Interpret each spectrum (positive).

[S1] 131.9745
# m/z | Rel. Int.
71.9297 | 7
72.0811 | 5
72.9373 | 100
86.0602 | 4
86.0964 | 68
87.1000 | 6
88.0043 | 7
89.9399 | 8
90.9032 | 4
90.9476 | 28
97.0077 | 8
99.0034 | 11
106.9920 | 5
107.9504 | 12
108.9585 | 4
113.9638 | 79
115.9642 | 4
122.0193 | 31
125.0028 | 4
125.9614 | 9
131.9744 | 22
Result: Probably not a sample metabolite as such: iron adduct ion, FeC2H6NO2+. Confidence 0.97. Elutes at 1.0 min.

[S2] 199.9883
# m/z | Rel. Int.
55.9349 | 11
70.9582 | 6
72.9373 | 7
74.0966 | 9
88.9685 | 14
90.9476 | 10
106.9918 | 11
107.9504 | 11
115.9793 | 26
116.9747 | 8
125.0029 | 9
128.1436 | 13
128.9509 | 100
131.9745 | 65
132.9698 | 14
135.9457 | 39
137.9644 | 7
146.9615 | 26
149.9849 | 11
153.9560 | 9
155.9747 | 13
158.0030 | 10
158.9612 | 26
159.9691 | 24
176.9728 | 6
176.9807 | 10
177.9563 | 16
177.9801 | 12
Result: Likely inorganic or metal-containing ion. Confidence 0.80. Elutes at 1.0 min.

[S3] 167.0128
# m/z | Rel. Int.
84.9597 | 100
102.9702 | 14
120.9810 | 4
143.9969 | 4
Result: Likely inorganic or metal-containing ion. Confidence 0.80. Elutes at 1.0 min.

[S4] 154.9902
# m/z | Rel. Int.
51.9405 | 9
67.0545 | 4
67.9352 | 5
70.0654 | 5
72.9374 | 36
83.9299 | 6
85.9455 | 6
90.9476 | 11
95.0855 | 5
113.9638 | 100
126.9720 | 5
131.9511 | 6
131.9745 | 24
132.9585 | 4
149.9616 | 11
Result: Likely inorganic or metal-containing ion. Confidence 0.80. Elutes at 1.0 min.

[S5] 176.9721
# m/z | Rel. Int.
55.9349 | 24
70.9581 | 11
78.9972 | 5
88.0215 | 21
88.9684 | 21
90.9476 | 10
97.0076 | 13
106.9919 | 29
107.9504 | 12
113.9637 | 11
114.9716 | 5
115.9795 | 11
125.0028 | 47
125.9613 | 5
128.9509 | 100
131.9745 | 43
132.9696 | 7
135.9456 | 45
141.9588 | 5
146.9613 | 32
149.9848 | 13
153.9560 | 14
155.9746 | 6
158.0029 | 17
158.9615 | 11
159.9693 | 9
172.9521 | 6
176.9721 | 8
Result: Likely inorganic or metal-containing ion. Confidence 0.80. Elutes at 1.0 min.

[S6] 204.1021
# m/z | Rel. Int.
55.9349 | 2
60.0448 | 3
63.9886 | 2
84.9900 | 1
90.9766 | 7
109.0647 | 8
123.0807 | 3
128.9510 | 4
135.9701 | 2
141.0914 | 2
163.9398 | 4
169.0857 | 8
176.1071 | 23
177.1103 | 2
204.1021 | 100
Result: Ion formula probably C12H14NO2+. Confidence 0.65. Elutes at 1.0 min.
Assigned peaks: 204.1021 = C12H14NO2+ (precursor) | 176.1071 = C11H14NO+ | 123.0807 = C8H11O+ | 109.0647 = C7H9O+ | 60.0448 = C2H6NO+

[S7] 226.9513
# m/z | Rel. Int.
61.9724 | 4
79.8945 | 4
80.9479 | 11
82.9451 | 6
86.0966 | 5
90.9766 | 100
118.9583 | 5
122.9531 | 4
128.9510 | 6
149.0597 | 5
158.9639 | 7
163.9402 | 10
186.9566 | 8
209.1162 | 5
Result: Likely inorganic or metal-containing ion. Confidence 0.80. Elutes at 1.0 min.

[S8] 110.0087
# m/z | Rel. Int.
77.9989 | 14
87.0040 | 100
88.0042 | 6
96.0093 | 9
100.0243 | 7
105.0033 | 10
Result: Probably not a sample metabolite as such: magnesium adduct ion, MgC3H4NO2+. Confidence 0.94. Elutes at 1.0 min.

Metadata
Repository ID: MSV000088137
